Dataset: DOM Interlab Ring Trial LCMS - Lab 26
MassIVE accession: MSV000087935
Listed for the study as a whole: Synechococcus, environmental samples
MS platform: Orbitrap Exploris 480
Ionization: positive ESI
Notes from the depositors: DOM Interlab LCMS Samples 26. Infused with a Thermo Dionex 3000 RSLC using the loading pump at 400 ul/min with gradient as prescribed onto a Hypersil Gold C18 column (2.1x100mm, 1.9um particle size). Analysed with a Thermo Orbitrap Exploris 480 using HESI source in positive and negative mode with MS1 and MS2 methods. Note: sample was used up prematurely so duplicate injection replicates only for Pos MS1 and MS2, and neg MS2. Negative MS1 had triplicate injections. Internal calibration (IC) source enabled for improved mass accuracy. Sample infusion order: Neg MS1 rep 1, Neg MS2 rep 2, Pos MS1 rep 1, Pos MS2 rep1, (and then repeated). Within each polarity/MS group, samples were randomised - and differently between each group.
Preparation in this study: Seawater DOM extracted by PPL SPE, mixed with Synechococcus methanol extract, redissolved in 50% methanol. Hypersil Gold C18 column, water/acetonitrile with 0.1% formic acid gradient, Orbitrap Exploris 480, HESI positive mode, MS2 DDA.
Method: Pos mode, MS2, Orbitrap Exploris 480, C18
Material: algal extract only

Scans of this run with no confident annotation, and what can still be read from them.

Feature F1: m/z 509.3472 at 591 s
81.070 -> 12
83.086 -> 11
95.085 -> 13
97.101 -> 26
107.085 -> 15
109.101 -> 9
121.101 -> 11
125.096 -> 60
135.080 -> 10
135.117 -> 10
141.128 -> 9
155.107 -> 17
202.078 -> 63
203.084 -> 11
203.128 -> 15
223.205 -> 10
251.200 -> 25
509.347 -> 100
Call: Best ion formula, uncertain: C29H49O7+.
Fragment ions: 81.070: C6H9+ | 83.086: C6H11+ | 95.085: C7H11+ | 97.101: C7H13+ | 107.085: C8H11+ | 109.101: C8H13+ | 121.101: C9H13+ | 125.096: C8H13O+ | 135.080: C9H11O+ | 135.117: C10H15+ | 141.128: C9H17O+ | 155.107: C9H15O2+ | 203.128: C10H19O4+ | 223.205: C15H27O+ | 251.200: C16H27O2+ | 509.347: C29H49O7+ precursor

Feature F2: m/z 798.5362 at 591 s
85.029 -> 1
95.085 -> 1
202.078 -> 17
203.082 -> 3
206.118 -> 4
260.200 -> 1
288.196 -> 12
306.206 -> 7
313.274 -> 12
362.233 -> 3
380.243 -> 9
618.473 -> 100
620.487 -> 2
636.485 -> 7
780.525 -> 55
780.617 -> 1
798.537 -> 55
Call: Best ion formula, uncertain: C43H76NO12+.
Fragment ions: 288.196: C18H26NO2+ | 306.206: C18H28NO3+ | 313.274: C19H37O3+ | 380.243: C21H34NO5+ | 618.473: C37H64NO6+ | 636.485: C37H66NO7+ | 780.525: C43H74NO11+ (H2O lost) | 798.537: C43H76NO12+ precursor

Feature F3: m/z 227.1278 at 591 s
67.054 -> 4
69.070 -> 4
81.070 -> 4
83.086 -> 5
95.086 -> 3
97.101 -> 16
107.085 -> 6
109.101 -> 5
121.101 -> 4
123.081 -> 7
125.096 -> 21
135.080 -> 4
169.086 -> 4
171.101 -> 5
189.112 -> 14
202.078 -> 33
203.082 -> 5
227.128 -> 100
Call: Likely formula C12H18O4 ([M+H]+, ion C12H19O4+).
Candidates for C12H18O4 [M+H]+, with the chance of each: C#CCOC(=O)CCCCCCCC(=O)O (in silico) 10% | something else 90%
Fragment ions: 67.054: C5H7+ | 69.070: C5H9+ | 81.070: C6H9+ | 83.086: C6H11+ | 95.086: C7H11+ | 97.101: C7H13+ | 107.085: C8H11+ | 109.101: C8H13+ | 121.101: C9H13+ | 123.081: C8H11O+ | 125.096: C8H13O+ | 135.080: C9H11O+ (C3H8O3 lost) | 169.086: C9H13O3+ (C3H6O lost) | 171.101: C9H15O3+ (C3H4O lost) | 189.112: C9H17O4+ (C3H2 lost) | 227.128: C12H19O4+ precursor

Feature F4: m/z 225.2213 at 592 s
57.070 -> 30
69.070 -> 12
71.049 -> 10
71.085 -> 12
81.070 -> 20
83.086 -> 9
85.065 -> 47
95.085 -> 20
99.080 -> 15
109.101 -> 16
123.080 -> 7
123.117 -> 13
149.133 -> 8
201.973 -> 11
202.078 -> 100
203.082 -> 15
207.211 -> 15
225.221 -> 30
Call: Likely formula C15H28O ([M+H]+, ion C15H29O+).
Fragment ions: 57.070: C4H9+ | 69.070: C5H9+ | 71.049: C4H7O+ | 71.085: C5H11+ | 81.070: C6H9+ | 83.086: C6H11+ | 85.065: C5H9O+ | 95.085: C7H11+ | 99.080: C6H11O+ | 109.101: C8H13+ | 123.117: C9H15+ | 207.211: C15H27+ (H2O lost) | 225.221: C15H29O+ precursor

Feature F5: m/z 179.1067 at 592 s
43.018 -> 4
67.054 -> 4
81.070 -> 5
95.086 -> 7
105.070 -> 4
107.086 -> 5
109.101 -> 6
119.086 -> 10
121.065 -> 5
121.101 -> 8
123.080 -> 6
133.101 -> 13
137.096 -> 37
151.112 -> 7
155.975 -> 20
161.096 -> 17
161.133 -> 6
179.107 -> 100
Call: Likely formula C11H14O2 ([M+H]+, ion C11H15O2+). Likely class: Organooxygen compounds.
Candidates for C11H14O2 [M+H]+, with the chance of each: 3-acetyl-2,4,4-trimethylcyclohexa-2,5-dien-1-one, CC(=O)C1=C(C)C(=O)C=CC1(C)C 16% | 2,6-dimethyl-6-(2-oxopropyl)cyclohexa-2,4-dien-1-one, CC(=O)CC1(C)C=CC=C(C)C1=O 10% | 5-acetyl-4,6,6-trimethylcyclohexa-2,4-dien-1-one, CC(=O)C1=C(C)C=CC(=O)C1(C)C 7% | something else 67%
Fragment ions: 43.018: C2H3O+ | 67.054: C5H7+ | 81.070: C6H9+ (C5H6O2 lost) | 95.086: C7H11+ (C4H4O2 lost) | 105.070: C8H9+ (C3H6O2 lost) | 107.086: C8H11+ (C3H4O2 lost) | 109.101: C8H13+ (C3H2O2 lost) | 119.086: C9H11+ (C2H4O2 lost) | 121.065: C8H9O+ (C3H6O lost) | 121.101: C9H13+ (C2H2O2 lost) | 123.080: C8H11O+ (C3H4O lost) | 133.101: C10H13+ (CH2O2 lost) | 137.096: C9H13O+ (C2H2O lost) | 151.112: C10H15O+ (CO lost) | 161.096: C11H13O+ (H2O lost) | 179.107: C11H15O2+ precursor

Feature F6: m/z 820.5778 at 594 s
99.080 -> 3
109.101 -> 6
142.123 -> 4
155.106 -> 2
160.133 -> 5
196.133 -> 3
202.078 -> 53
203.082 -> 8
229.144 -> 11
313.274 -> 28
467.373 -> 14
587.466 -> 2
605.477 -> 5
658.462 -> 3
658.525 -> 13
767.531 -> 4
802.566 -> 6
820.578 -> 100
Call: A weak lead: Hex2Cer 31:1;O2, C43H81NO13, [M+H]+.
Fragment ions: 99.080: C6H11O+ | 109.101: C8H13+ | 142.123: C8H16NO+ | 160.133: C8H18NO2+ | 196.133: C11H18NO2+ | 229.144: C12H21O4+ | 313.274: C19H37O3+ | 467.373: C28H51O5+ | 658.525: C37H72NO8+ | 767.531: C43H75O11+ (2 H2O + NH3 lost) | 802.566: C43H80NO12+ (H2O lost) | 820.578: C43H82NO13+ precursor

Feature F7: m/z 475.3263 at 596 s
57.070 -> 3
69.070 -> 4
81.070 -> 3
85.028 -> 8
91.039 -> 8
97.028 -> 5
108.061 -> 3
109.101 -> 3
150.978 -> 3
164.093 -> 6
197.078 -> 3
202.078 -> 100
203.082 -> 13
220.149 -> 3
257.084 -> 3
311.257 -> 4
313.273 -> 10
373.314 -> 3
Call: Small ions: 164.093 C7H10N5+, 97.028 C5H5O2+, 91.039 C3H7O3+, 85.028 C4H5O2+. No confident formula. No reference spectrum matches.

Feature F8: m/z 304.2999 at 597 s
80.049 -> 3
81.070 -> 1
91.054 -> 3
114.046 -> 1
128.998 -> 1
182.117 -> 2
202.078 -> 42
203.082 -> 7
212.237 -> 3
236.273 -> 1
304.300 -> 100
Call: Best ion formula, uncertain: C21H38N+.

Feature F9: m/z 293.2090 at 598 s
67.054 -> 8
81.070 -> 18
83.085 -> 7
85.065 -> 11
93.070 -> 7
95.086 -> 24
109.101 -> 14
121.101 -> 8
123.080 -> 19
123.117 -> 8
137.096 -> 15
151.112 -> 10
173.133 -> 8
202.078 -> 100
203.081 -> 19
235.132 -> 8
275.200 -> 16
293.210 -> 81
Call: Small ions: 123.117 C9H15+, 109.101 C8H13+, 95.086 C7H11+, 93.070 C7H9+, 85.065 C5H9O+, 83.085 C6H11+, 81.070 C6H9+, 67.054 C5H7+. No confident formula. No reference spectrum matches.

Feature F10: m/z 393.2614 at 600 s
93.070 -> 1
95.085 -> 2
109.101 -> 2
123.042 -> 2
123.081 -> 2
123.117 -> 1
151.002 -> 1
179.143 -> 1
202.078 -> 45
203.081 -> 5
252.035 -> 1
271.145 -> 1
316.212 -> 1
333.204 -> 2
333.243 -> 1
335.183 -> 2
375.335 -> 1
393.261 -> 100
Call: Small ions: 123.081 C8H11O+, 109.101 C8H13+. No confident formula. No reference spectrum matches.

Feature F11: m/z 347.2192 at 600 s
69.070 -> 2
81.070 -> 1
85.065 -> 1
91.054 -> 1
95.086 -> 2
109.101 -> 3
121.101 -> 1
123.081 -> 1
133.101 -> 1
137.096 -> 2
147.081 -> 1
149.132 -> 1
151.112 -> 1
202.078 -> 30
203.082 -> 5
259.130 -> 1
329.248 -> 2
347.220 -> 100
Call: Ion formula C19H32NaO4+; adduct and structure open. This ion alone may not settle the call.

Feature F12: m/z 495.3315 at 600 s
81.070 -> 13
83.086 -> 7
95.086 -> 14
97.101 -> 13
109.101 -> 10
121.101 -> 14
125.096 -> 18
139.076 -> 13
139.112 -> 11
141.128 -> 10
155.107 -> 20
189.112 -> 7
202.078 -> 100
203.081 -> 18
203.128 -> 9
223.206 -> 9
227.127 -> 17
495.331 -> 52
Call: Formula candidates: C28H47O7+ (91% of fragment height). Under C28H47O7+: main product ions: 227.127 C12H19O4+, 223.206 C15H27O+, 203.128 C10H19O4+, 189.112 C9H17O4+, 155.107 C9H15O2+, 141.128 C9H17O+, 139.112 C9H15O+, 139.076 C8H11O2+, 125.096 C8H13O+, 121.101 C9H13+, 109.101 C8H13+, 97.101 C7H13+, 95.086 C7H11+, 83.086 C6H11+, 81.070 C6H9+. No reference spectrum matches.

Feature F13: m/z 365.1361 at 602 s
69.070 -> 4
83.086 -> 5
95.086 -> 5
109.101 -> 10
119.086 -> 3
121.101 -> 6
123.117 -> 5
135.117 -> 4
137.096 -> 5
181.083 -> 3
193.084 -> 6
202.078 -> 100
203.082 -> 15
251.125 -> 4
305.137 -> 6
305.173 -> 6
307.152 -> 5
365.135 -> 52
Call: Small ions: 137.096 C9H13O+, 123.117 C9H15+, 121.101 C9H13+, 109.101 C8H13+, 95.086 C7H11+. No confident formula. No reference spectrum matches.

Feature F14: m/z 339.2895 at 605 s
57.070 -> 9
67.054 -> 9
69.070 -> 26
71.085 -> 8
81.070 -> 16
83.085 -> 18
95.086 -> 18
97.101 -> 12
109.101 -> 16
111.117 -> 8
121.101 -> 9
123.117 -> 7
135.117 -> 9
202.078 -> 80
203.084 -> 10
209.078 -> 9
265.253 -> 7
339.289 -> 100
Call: Ion formula C21H39O3+; adduct and structure open.
Fragment ions: 57.070: C4H9+ | 67.054: C5H7+ | 69.070: C5H9+ | 71.085: C5H11+ | 81.070: C6H9+ | 83.085: C6H11+ | 95.086: C7H11+ | 97.101: C7H13+ | 109.101: C8H13+ | 111.117: C8H15+ | 121.101: C9H13+ | 123.117: C9H15+ | 135.117: C10H15+ | 265.253: C18H33O+ (C3H6O2 lost) | 339.289: C21H39O3+ precursor

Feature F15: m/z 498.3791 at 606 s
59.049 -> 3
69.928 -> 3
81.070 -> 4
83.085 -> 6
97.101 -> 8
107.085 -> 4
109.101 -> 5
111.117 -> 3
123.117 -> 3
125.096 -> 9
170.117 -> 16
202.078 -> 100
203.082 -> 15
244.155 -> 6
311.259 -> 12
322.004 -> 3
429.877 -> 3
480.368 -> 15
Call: Best ion formula, uncertain: C28H52NO6+.

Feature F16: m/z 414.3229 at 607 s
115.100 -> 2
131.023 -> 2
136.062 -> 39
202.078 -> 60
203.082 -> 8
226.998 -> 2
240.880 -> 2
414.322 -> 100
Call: Small ions: 136.062 C5H6N5+. Possible markers: 136.062 (protonated adenine). Formula candidates: C24H40N5O+ (63% of fragment height). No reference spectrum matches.

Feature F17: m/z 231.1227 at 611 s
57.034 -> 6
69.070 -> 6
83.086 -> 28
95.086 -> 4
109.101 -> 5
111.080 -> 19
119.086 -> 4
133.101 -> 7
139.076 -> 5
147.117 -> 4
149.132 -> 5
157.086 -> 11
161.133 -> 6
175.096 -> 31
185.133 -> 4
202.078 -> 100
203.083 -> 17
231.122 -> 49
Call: Best ion formula, uncertain: C11H19O5+. This ion alone may not settle the call.

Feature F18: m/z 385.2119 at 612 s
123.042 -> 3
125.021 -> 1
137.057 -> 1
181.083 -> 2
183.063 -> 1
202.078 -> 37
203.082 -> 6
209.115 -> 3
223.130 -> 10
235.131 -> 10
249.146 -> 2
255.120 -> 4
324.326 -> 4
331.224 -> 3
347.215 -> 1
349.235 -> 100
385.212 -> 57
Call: Likely formula C19H35ClO4 ([M+Na]+, ion C19H35ClNaO4+).
Fragment ions: 223.130: C11H20NaO3+ | 235.131: C12H20NaO3+ | 349.235: C19H34NaO4+ (HCl lost) | 385.212: C19H35ClNaO4+ precursor

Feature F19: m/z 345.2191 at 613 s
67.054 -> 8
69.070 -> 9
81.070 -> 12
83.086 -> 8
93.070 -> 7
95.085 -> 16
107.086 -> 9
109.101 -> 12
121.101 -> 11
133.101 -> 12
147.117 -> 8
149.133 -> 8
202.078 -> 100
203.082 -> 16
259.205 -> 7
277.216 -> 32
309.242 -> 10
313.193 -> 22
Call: Precursor loses CH4O to 313.193, HCl to 309.242. Small ions: 149.133 C11H17+, 147.117 C11H15+, 133.101 C10H13+, 121.101 C9H13+, 109.101 C8H13+, 107.086 C8H11+, 95.085 C7H11+, 93.070 C7H9+, 83.086 C6H11+, 81.070 C6H9+, 69.070 C5H9+, 67.054 C5H7+. No confident formula. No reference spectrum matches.

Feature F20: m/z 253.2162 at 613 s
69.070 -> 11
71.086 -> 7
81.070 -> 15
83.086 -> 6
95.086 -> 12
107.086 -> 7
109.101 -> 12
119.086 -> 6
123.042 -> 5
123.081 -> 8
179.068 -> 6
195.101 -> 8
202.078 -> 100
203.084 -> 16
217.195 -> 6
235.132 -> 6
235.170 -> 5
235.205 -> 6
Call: Likely formula C16H28O2 ([M+H]+, ion C16H29O2+). Some main peaks are unassigned, so the spectrum may be mixed.

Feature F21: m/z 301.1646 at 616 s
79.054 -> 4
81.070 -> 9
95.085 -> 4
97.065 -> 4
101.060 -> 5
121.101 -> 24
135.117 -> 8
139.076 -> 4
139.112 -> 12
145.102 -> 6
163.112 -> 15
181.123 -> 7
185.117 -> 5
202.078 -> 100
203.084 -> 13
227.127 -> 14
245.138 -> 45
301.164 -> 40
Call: Best ion formula, uncertain: C15H25O6+. This spectrum alone may not be enough to confirm it.

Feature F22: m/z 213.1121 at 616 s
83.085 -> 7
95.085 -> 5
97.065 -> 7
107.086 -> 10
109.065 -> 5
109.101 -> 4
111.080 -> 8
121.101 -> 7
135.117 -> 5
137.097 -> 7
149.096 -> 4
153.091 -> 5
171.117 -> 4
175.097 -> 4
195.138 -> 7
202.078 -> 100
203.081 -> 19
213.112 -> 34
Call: Likely formula C11H16O4 ([M+H]+, ion C11H17O4+). Some main peaks are unassigned, so the spectrum may be mixed.

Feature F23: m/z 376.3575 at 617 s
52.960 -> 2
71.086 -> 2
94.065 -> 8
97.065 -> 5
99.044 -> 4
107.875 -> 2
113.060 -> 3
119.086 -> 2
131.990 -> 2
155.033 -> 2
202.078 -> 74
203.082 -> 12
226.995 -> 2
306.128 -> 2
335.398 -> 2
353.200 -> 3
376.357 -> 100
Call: Best ion formula, uncertain: C25H46NO+.

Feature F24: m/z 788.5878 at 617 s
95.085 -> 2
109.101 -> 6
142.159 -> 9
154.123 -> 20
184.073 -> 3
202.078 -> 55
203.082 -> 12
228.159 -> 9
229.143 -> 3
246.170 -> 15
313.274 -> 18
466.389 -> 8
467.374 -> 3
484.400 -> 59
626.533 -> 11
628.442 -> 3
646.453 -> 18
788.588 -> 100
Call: Small ions: 154.123 C9H16NO+, 142.159 C9H20N+, 109.101 C8H13+. No confident formula. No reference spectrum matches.

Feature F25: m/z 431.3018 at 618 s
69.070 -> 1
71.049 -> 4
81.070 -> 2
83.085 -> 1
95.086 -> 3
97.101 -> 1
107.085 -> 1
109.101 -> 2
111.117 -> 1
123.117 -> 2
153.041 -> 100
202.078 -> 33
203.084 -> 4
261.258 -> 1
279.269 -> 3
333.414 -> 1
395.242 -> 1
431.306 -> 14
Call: Formula candidates: C24H39N4O3+ (83% of fragment height). The first would be C24H38N4O3 as [M+H]+. Under C24H39N4O3+: fragments: 153.041 C5H5N4O2+, 71.049 C4H7O+. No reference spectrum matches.
